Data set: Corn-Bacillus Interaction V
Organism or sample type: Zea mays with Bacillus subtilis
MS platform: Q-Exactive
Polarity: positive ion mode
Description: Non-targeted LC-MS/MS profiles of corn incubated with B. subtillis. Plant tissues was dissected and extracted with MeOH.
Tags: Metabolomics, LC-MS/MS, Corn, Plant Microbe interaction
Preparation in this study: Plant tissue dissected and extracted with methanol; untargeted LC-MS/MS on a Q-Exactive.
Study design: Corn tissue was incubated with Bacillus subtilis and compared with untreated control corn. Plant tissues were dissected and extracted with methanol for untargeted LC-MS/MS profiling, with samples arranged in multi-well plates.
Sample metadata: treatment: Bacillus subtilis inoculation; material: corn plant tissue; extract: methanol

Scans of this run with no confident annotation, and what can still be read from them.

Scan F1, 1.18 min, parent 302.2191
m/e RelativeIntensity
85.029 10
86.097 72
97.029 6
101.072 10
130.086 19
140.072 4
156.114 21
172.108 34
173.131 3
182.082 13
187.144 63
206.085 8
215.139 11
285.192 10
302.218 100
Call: Tentative composition C13H28N5O3+.
Peak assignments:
- 302.218 C13H28N5O3+ precursor
- 285.192 C13H25N4O3+ (NH3 lost)
- 215.139 C10H19N2O3+ (C3H9N3 lost)
- 187.144 C9H19N2O2+
- 172.108 C7H14N3O2+
- 156.114 C7H14N3O+
- 130.086 C6H12NO2+
- 97.029 C5H5O2+
- 86.097 C5H12N+
- 85.029 C4H5O2+

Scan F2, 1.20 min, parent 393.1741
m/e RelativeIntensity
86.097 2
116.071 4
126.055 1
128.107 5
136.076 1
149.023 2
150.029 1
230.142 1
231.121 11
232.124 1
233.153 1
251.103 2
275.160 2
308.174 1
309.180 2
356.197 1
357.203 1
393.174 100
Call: Mass differences fit C6H10O5 to 231.121. Fragments with one fitting formula: 116.071 C5H10NO2+, 86.097 C5H12N+.

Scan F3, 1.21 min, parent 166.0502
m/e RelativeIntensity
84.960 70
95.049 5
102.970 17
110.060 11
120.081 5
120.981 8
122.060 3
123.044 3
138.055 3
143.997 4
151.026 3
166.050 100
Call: Reads as calcium adduct ion (CaC2H12N3O3+).

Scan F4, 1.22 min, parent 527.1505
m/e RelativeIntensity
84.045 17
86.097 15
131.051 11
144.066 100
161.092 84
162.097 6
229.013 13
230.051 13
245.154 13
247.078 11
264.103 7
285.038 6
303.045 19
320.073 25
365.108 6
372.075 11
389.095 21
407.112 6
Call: Fragments with one fitting formula: 161.092 C6H13N2O3+, 144.066 C6H10NO3+, 86.097 C5H12N+, 84.045 C4H6NO+.

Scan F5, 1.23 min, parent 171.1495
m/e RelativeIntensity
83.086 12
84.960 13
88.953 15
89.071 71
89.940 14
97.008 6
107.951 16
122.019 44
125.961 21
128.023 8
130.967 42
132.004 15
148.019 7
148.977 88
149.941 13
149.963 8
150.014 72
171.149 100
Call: Tentative composition C9H19N2O+. A better scan would help confirm this. Much of the strong signal is not assigned to this ion.

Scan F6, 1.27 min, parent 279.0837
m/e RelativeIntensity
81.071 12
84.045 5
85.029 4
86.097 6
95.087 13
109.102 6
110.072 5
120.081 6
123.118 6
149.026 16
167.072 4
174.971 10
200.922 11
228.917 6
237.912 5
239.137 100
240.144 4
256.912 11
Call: Tentative composition C12H16NaO6+. Another ion of the same compound would help confirm this. Much of the strong signal is not assigned to this ion.

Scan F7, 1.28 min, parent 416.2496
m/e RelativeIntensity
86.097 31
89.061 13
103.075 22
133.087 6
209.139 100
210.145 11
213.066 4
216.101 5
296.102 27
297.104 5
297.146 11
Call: Fragments with one fitting formula: 89.061 C4H9O2+, 86.097 C5H12N+.

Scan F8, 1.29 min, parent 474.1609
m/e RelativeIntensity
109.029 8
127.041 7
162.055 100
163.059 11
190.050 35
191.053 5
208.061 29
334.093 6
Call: Tentative composition C20H28NO12+.
Peak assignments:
- 208.061 C10H10NO4+
- 190.050 C10H8NO3+
- 162.055 C9H8NO2+
- 109.029 C6H5O2+
